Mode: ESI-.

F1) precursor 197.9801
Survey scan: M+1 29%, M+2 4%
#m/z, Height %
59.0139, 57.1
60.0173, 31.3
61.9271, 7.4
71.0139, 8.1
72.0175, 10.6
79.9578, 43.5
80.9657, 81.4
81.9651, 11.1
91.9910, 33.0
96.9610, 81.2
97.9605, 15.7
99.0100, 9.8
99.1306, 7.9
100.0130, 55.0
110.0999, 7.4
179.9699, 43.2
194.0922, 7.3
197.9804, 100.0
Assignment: Likely inorganic or metal-containing ion. This scan alone may not settle the call. Confidence 0.78. Elutes at 147 s. CE 53.

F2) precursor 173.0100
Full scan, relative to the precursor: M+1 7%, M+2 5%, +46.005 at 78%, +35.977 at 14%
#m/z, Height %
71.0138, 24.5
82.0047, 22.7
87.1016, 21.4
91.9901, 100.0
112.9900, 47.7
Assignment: Neutral losses: C2H4O2 to 112.9900. By mass alone: 71.0138 C3H3O2-. No confident formula. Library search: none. Elutes at 153 s. CE 53.

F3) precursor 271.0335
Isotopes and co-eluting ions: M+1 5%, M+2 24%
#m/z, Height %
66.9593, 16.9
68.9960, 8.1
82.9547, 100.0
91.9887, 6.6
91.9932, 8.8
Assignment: Likely inorganic or metal-containing ion. Confidence 0.80. Elutes at 164 s. CE 53.

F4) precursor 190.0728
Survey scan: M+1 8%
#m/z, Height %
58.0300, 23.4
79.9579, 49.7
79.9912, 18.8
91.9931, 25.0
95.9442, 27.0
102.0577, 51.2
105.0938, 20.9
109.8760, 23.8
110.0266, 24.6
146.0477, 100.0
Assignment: Neutral losses: C5H8O4 to 58.0300. By mass alone: 146.0477 C6H4N5-, 58.0300 C2H4NO-. No confident formula. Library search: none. Elutes at 170 s. CE 53.

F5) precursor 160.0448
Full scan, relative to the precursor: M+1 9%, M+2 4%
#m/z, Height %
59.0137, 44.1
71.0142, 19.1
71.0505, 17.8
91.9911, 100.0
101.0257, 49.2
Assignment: By mass alone: 71.0505 C4H7O-, 71.0142 C3H3O2-, 59.0137 C2H3O2-. No confident formula. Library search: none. Elutes at 170 s. CE 53.

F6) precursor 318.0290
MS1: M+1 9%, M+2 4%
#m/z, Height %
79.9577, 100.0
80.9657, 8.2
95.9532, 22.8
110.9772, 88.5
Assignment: Likely inorganic or metal-containing ion. Confidence 0.80. Elutes at 183 s. CE 53.

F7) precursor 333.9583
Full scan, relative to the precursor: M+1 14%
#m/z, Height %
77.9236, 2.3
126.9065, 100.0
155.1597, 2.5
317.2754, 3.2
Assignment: Likely inorganic or metal-containing ion. Confidence 0.65. Elutes at 183 s. CE 53.

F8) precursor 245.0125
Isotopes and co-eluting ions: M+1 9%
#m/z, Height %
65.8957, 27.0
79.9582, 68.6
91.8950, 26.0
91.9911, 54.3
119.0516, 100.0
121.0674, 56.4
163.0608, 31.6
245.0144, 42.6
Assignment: Ion C9H9O6S-, likely [M-H]- of C9H10O6S; structure open. Elutes at 183 s. CE 53.

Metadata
Organism: Mus musculus
MS platform: Thermo Q Exactive Orbitrap
Sample: time: 4 h after injection; treatment: vehicle (saline); material: duodenum intestinal content; chromatography: HILIC; Merck SeQuant ZIC-HILIC (150 x 2.1 mm, 5 µm); treatment group: Vehicle; sample source: Intestinal content
Study: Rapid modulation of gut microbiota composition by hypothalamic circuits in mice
